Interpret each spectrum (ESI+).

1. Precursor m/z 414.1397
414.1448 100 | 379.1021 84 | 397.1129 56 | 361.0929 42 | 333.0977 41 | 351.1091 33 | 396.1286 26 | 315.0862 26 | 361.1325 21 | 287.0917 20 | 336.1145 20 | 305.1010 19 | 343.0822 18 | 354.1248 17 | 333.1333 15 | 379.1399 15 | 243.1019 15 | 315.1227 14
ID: Mass differences fit NH3 to 397.1129, H2O to 396.1286, H2O + NH3 to 379.1021. Formula candidates: C18H24NO10+ (score 0.85, explains 79%). If C18H24NO10+: fragment formulas: 397.1129 C18H21O10+, 396.1286 C18H22NO9+, 379.1021 C18H19O9+, 361.0929 C18H17O8+, 351.1091 C17H19O8+, 343.0822 C18H15O7+, 333.0977 C17H17O7+, 315.0862 C17H15O6+, 305.1010 C16H17O6+, 287.0917 C16H15O5+, 243.1019 C15H15O3+. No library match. Observed at 2.3 min.

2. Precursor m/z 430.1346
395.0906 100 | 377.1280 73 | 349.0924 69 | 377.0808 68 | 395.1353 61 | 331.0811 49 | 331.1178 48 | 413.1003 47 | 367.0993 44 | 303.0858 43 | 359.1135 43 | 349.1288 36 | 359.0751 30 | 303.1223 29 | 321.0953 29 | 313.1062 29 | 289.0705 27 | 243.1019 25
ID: C18H24NO11+; most likely C18H20O11 as [M+NH4]+. No structure assigned. (p = 0.95). Observed at 2.3 min.
Peaks:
359.0751 = C18H15O8+ loss of H9NO3
349.0924 = C17H17O8+ loss of CH7NO3
331.0811 = C17H15O7+ loss of CH9NO4
321.0953 = C16H17O7+
303.1223 = C17H19O5+
303.0858 = C16H15O6+
289.0705 = C15H13O6+
243.1019 = C15H15O3+

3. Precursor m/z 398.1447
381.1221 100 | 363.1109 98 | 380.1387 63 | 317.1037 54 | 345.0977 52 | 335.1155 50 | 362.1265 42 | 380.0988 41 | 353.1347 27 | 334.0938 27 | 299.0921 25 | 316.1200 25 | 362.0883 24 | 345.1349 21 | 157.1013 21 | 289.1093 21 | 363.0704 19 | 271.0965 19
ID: The ion is C18H24NO9+. Another ion of the same compound would help confirm this. Observed at 2.4 min.

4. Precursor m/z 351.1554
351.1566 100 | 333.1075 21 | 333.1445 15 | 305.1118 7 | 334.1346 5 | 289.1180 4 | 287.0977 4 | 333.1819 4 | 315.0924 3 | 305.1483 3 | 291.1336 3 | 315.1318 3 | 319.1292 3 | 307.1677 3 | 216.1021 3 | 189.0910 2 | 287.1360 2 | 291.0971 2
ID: Tentative composition C17H23N2O6+. (p = 0.75). Observed at 2.4 min.
Peaks:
351.1566 = C17H23N2O6+ precursor
333.1445 = C17H21N2O5+ loss of H2O
319.1292 = C16H19N2O5+ loss of CH4O
305.1483 = C16H21N2O4+ loss of CH2O2
305.1118 = C15H17N2O5+ loss of C2H6O
291.1336 = C15H19N2O4+ loss of C2H4O2
291.0971 = C14H15N2O5+ loss of C3H8O
289.1180 = C15H17N2O4+ loss of C2H6O2
287.1360 = C13H21NO6+•
216.1021 = C13H14NO2+
189.0910 = C12H13O2+

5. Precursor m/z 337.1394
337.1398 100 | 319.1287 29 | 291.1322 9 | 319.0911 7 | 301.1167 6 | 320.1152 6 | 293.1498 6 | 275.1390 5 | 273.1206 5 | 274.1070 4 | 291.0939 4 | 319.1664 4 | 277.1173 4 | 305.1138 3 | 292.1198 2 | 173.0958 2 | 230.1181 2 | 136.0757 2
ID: C16H21N2O6+; most likely C16H20N2O6 as [M+H]+. No structure assigned. (p = 0.75). Observed at 2.4 min.
Peaks:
337.1398 = C16H21N2O6+ precursor
319.1287 = C16H19N2O5+ loss of H2O
305.1138 = C15H17N2O5+ loss of CH4O
301.1167 = C16H17N2O4+ loss of 2 H2O
293.1498 = C15H21N2O4+ loss of CO2
277.1173 = C14H17N2O4+ loss of C2H4O2
275.1390 = C15H19N2O3+ loss of CH2O3
274.1070 = C15H16NO4+ loss of CH5NO2
273.1206 = C12H19NO6+•
230.1181 = C14H16NO2+
173.0958 = C12H13O+
136.0757 = C8H10NO+

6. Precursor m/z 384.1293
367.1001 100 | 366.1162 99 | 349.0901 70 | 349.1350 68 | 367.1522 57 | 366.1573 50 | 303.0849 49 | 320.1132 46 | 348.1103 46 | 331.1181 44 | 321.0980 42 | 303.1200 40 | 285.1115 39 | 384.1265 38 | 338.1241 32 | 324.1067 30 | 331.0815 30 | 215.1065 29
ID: Tentative composition C17H22NO9+. (p = 0.85). Observed at 2.4 min.
Peaks:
384.1265 = C17H22NO9+ precursor
349.0901 = C17H17O8+ loss of H2O + NH3
338.1241 = C16H20NO7+ loss of CH2O2
331.0815 = C17H15O7+ loss of 2 H2O + NH3
324.1067 = C15H18NO7+ loss of C2H4O2
321.0980 = C16H17O7+ loss of CH5NO2
320.1132 = C16H18NO6+ loss of CH2O2 + H2O
303.0849 = C16H15O6+ loss of CH7NO3
215.1065 = C14H15O2+

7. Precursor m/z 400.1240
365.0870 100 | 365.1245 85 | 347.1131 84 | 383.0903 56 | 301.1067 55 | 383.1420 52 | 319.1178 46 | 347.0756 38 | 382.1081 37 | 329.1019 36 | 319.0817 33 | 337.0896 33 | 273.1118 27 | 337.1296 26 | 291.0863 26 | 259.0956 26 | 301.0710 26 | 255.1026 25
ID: Tentative composition C17H22NO10+. (p = 0.85). Observed at 2.5 min.
Peaks:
365.0870 = C17H17O9+ loss of H2O + NH3
347.0756 = C17H15O8+ loss of 2 H2O + NH3
319.0817 = C16H15O7+ loss of CH7NO3
301.0710 = C16H13O6+ loss of CH9NO4
291.0863 = C15H15O6+
273.1118 = C16H17O4+
259.0956 = C15H15O4+
255.1026 = C16H15O3+

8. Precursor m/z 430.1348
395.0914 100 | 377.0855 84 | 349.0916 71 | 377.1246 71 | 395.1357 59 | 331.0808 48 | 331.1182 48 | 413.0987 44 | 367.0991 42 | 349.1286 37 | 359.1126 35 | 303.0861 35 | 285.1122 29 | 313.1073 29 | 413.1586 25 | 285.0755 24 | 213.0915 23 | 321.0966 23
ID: The ion is C18H24NO11+. (p = 0.98). Observed at 2.5 min.
Peaks:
377.0855 = C18H17O9+ loss of 2 H2O + NH3
349.0916 = C17H17O8+ loss of CH7NO3
331.0808 = C17H15O7+ loss of CH9NO4
321.0966 = C16H17O7+
303.0861 = C16H15O6+
285.1122 = C17H17O4+
285.0755 = C16H13O5+
213.0915 = C14H13O2+

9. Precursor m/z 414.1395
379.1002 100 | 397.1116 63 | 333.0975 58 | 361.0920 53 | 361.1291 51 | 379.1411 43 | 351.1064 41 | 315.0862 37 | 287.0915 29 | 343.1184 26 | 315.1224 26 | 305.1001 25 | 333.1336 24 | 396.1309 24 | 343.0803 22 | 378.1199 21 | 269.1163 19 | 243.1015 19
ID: The ion is C18H24NO10+. (p = 0.96). Observed at 2.5 min.
Peaks:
397.1116 = C18H21O10+ loss of NH3
396.1309 = C18H22NO9+ loss of H2O
378.1199 = C18H20NO8+ loss of 2 H2O
361.0920 = C18H17O8+ loss of 2 H2O + NH3
351.1064 = C17H19O8+ loss of CH5NO2
343.0803 = C18H15O7+ loss of H9NO3
333.0975 = C17H17O7+ loss of CH7NO3
315.0862 = C17H15O6+ loss of CH9NO4
287.0915 = C16H15O5+
269.1163 = C17H17O3+
243.1015 = C15H15O3+

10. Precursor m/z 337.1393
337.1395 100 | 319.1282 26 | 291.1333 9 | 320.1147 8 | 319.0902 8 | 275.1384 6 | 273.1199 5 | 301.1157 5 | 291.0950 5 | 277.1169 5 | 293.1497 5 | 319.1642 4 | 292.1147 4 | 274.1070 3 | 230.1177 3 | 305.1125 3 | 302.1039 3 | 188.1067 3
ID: Tentative composition C16H21N2O6+. (p = 0.85). Observed at 2.5 min.
Peaks:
337.1395 = C16H21N2O6+ precursor
320.1147 = C16H18NO6+ loss of NH3
319.1282 = C16H19N2O5+ loss of H2O
305.1125 = C15H17N2O5+ loss of CH4O
302.1039 = C16H16NO5+ loss of H2O + NH3
293.1497 = C15H21N2O4+ loss of CO2
291.1333 = C15H19N2O4+ loss of CH2O2
277.1169 = C14H17N2O4+ loss of C2H4O2
275.1384 = C15H19N2O3+ loss of CH2O3
274.1070 = C15H16NO4+ loss of CH5NO2
273.1199 = C12H19NO6+•
230.1177 = C14H16NO2+
188.1067 = C12H14NO+

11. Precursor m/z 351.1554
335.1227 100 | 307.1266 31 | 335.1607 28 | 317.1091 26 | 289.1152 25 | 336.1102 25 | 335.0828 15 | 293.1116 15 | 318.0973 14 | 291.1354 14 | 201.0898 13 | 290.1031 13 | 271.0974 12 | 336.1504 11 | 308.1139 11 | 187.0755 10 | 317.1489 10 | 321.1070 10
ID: Tentative composition C17H23N2O6+. A better scan would help confirm this. Observed at 2.5 min.

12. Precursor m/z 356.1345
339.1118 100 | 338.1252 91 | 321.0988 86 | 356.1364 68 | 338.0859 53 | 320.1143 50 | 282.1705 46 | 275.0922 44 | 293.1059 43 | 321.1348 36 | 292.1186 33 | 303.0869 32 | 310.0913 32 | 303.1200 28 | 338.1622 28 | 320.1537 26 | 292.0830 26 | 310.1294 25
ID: Tentative composition C16H22NO8+. A better scan would help confirm this. (p = 0.87). Observed at 2.5 min.
Peaks:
356.1364 = C16H22NO8+ precursor
338.1252 = C16H20NO7+ loss of H2O
321.0988 = C16H17O7+ loss of H2O + NH3
320.1143 = C16H18NO6+ loss of 2 H2O
310.1294 = C15H20NO6+ loss of CH2O2
310.0913 = C14H16NO7+ loss of C2H6O
303.0869 = C16H15O6+ loss of 2 H2O + NH3
292.1186 = C15H18NO5+ loss of CH2O2 + H2O
292.0830 = C14H14NO6+ loss of C2H8O2
275.0922 = C15H15O5+ loss of CH7NO3

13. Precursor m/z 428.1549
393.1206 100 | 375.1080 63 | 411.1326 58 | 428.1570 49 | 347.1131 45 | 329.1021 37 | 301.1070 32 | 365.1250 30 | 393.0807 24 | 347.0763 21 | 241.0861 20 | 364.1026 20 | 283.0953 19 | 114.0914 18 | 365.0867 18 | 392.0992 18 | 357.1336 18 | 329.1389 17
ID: The ion is C19H26NO10+. (p = 0.99). Observed at 2.6 min.
Peaks:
428.1570 = C19H26NO10+ precursor
375.1080 = C19H19O8+ loss of 2 H2O + NH3
365.1250 = C18H21O8+ loss of CH5NO2
365.0867 = C17H17O9+ loss of C2H9NO
364.1026 = C17H18NO8+ loss of C2H8O2
347.1131 = C18H19O7+ loss of CH7NO3
347.0763 = C17H15O8+ loss of C2H11NO2
329.1021 = C18H17O6+ loss of CH9NO4
301.1070 = C17H17O5+
283.0953 = C17H15O4+

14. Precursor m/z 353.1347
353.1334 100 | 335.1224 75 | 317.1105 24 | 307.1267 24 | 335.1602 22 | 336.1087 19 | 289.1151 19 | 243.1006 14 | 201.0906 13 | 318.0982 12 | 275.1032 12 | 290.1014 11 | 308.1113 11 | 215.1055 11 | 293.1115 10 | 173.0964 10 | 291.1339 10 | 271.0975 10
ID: Tentative composition C16H21N2O7+. A better scan would help confirm this. (p = 0.85). Observed at 2.6 min.
Peaks:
353.1334 = C16H21N2O7+ precursor
336.1087 = C16H18NO7+ loss of NH3
335.1224 = C16H19N2O6+ loss of H2O
318.0982 = C16H16NO6+ loss of H2O + NH3
308.1113 = C15H18NO6+ loss of CH3NO
291.1339 = C15H19N2O4+ loss of CH2O3
290.1014 = C15H16NO5+ loss of CH5NO2
289.1151 = C12H19NO7+•
275.1032 = C14H15N2O4+ loss of C2H6O3
243.1006 = C15H15O3+
201.0906 = C13H13O2+
173.0964 = C12H13O+

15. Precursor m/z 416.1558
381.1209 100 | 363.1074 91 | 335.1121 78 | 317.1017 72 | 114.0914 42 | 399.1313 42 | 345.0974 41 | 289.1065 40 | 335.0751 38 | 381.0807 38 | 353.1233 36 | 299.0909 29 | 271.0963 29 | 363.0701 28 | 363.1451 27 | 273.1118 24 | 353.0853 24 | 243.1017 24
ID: The ion is C18H26NO10+. (p = 1.00). Observed at 2.6 min.
Peaks:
363.1074 = C18H19O8+ loss of 2 H2O + NH3
353.1233 = C17H21O8+ loss of CH5NO2
353.0853 = C16H17O9+ loss of C2H9NO
345.0974 = C18H17O7+ loss of H9NO3
335.1121 = C17H19O7+ loss of CH7NO3
335.0751 = C16H15O8+ loss of C2H11NO2
317.1017 = C17H17O6+ loss of CH9NO4
299.0909 = C17H15O5+
289.1065 = C16H17O5+
273.1118 = C16H17O4+
271.0963 = C16H15O4+
243.1017 = C15H15O3+

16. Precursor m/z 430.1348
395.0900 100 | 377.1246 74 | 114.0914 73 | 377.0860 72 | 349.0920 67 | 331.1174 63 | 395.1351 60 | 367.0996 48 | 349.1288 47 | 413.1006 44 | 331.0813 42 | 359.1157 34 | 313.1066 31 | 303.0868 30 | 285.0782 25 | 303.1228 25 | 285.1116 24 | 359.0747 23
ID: The ion is C18H24NO11+. (p = 0.98). Observed at 2.7 min.
Peaks:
377.0860 = C18H17O9+ loss of 2 H2O + NH3
359.0747 = C18H15O8+ loss of H9NO3
349.0920 = C17H17O8+ loss of CH7NO3
331.0813 = C17H15O7+ loss of CH9NO4
303.1228 = C17H19O5+
303.0868 = C16H15O6+
285.1116 = C17H17O4+

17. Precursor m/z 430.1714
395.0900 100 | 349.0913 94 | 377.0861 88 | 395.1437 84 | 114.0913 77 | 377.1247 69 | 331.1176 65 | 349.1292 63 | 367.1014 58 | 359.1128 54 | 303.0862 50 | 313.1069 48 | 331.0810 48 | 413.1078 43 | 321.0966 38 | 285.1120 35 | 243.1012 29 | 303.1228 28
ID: The ion is C19H28NO10+. (p = 0.99). Observed at 2.7 min.
Peaks:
377.1247 = C19H21O8+ loss of 2 H2O + NH3
367.1014 = C17H19O9+ loss of C2H9NO
359.1128 = C19H19O7+ loss of H9NO3
349.1292 = C18H21O7+ loss of CH7NO3
349.0913 = C17H17O8+ loss of C2H11NO2
331.1176 = C18H19O6+ loss of CH9NO4
331.0810 = C17H15O7+ loss of C2H13NO3
321.0966 = C16H17O7+
313.1069 = C18H17O5+
303.1228 = C17H19O5+
303.0862 = C16H15O6+
285.1120 = C17H17O4+

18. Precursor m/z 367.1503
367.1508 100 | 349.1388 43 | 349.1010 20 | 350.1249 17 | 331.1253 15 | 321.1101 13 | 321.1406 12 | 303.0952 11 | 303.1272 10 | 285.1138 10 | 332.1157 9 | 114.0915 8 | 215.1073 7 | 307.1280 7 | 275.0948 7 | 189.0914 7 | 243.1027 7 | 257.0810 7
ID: Tentative composition C17H23N2O7+. A better scan would help confirm this. (p = 0.65). Observed at 2.7 min.
Peaks:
367.1508 = C17H23N2O7+ precursor
350.1249 = C17H20NO7+ loss of NH3
349.1388 = C17H21N2O6+ loss of H2O
307.1280 = C15H19N2O5+ loss of C2H4O2
257.0810 = C15H13O4+
243.1027 = C15H15O3+
215.1073 = C14H15O2+
189.0914 = C12H13O2+
114.0915 = C6H12NO+

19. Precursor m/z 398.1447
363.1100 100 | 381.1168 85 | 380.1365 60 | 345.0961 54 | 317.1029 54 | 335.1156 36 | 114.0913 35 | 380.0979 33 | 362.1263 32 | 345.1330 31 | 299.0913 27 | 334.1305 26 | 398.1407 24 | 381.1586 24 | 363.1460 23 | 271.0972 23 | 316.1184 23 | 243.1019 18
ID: The ion is C18H24NO9+. (p = 1.00). Observed at 2.7 min.
Peaks:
398.1407 = C18H24NO9+ precursor
381.1168 = C18H21O9+ loss of NH3
345.0961 = C18H17O7+ loss of 2 H2O + NH3
334.1305 = C17H20NO6+ loss of CH2O2 + H2O
317.1029 = C17H17O6+ loss of CH7NO3
316.1184 = C17H18NO5+ loss of CH6O4
299.0913 = C17H15O5+ loss of CH9NO4
271.0972 = C16H15O4+
243.1019 = C15H15O3+

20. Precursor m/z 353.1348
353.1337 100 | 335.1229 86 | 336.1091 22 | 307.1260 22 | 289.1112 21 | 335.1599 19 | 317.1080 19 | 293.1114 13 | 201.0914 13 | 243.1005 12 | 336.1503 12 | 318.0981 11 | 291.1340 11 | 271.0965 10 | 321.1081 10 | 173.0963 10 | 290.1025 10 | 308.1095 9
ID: Tentative composition C16H21N2O7+. A better scan would help confirm this. (p = 0.88). Observed at 2.7 min.
Peaks:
353.1337 = C16H21N2O7+ precursor
336.1091 = C16H18NO7+ loss of NH3
335.1229 = C16H19N2O6+ loss of H2O
321.1081 = C15H17N2O6+ loss of CH4O
318.0981 = C16H16NO6+ loss of H2O + NH3
291.1340 = C15H19N2O4+ loss of CH2O3
290.1025 = C15H16NO5+ loss of CH5NO2
243.1005 = C15H15O3+
201.0914 = C13H13O2+
173.0963 = C12H13O+

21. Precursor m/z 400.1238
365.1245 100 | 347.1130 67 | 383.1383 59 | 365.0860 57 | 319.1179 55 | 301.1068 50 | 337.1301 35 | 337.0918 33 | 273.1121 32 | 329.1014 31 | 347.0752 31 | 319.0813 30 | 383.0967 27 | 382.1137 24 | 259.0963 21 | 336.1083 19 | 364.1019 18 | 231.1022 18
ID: Tentative composition C17H22NO10+. (p = 0.85). Observed at 2.7 min.
Peaks:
383.0967 = C17H19O10+ loss of NH3
382.1137 = C17H20NO9+ loss of H2O
365.0860 = C17H17O9+ loss of H2O + NH3
364.1019 = C17H18NO8+ loss of 2 H2O
347.0752 = C17H15O8+ loss of 2 H2O + NH3
337.0918 = C16H17O8+ loss of CH5NO2
336.1083 = C16H18NO7+ loss of CH2O2 + H2O
319.0813 = C16H15O7+ loss of CH7NO3
273.1121 = C16H17O4+
259.0963 = C15H15O4+
231.1022 = C14H15O3+

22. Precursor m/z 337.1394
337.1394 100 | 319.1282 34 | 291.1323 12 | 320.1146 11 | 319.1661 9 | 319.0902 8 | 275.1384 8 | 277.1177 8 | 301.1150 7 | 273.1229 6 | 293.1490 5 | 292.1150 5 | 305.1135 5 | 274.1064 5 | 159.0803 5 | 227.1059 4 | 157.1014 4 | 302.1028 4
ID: Tentative composition C16H21N2O6+. (p = 0.85). Observed at 2.7 min.
Peaks:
337.1394 = C16H21N2O6+ precursor
320.1146 = C16H18NO6+ loss of NH3
319.1282 = C16H19N2O5+ loss of H2O
305.1135 = C15H17N2O5+ loss of CH4O
302.1028 = C16H16NO5+ loss of H2O + NH3
293.1490 = C15H21N2O4+ loss of CO2
291.1323 = C15H19N2O4+ loss of CH2O2
277.1177 = C14H17N2O4+ loss of C2H4O2
275.1384 = C15H19N2O3+ loss of CH2O3
274.1064 = C15H16NO4+ loss of CH5NO2
273.1229 = C15H17N2O3+ loss of CH2O2 + H2O
227.1059 = C15H15O2+
159.0803 = C11H11O+
157.1014 = C12H13+

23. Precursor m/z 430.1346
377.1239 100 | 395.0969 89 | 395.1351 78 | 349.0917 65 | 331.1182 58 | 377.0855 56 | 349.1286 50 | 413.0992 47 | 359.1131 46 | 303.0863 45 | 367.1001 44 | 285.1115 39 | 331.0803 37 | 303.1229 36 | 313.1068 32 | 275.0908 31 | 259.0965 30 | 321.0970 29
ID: C18H24NO11+; most likely C18H20O11 as [M+NH4]+. No structure assigned. (p = 0.96). Observed at 2.8 min.
Peaks:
395.0969 = C18H19O10+ loss of H2O + NH3
377.0855 = C18H17O9+ loss of 2 H2O + NH3
349.0917 = C17H17O8+ loss of CH7NO3
331.0803 = C17H15O7+ loss of CH9NO4
321.0970 = C16H17O7+
303.1229 = C17H19O5+
303.0863 = C16H15O6+
285.1115 = C17H17O4+
275.0908 = C15H15O5+
259.0965 = C15H15O4+

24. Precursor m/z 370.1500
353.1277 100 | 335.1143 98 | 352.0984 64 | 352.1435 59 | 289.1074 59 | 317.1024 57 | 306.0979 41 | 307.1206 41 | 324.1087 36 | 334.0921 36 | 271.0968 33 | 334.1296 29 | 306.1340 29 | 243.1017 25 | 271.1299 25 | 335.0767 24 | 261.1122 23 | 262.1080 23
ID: Mass differences fit H2O + NH3 to 335.1143, 2 H2O to 334.1296, C2H6O to 324.1087, CH2O2 + H2O to 306.1340. No formula scored well. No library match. Observed at 2.8 min.

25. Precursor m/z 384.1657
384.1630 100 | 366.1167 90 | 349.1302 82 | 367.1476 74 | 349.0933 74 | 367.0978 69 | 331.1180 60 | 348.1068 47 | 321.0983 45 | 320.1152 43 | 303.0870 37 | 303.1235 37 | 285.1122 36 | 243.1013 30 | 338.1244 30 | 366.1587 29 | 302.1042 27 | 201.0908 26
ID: The ion is C18H26NO8+. (p = 1.00). Observed at 2.8 min.
Peaks:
384.1630 = C18H26NO8+ precursor
349.1302 = C18H21O7+ loss of H2O + NH3
338.1244 = C16H20NO7+ loss of C2H6O
331.1180 = C18H19O6+ loss of 2 H2O + NH3
321.0983 = C16H17O7+ loss of C2H9NO
303.1235 = C17H19O5+ loss of CH7NO3
303.0870 = C16H15O6+ loss of C2H11NO2
285.1122 = C17H17O4+ loss of CH9NO4
243.1013 = C15H15O3+
201.0908 = C13H13O2+

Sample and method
Source given for the study: environmental samples
Mass spectrometer: Q Exactive
Extract: solid phase extraction (PPL), methanol
Method: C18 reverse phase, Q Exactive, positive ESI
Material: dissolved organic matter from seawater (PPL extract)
Project: Lab ETNP 2017 and 2018
MassIVE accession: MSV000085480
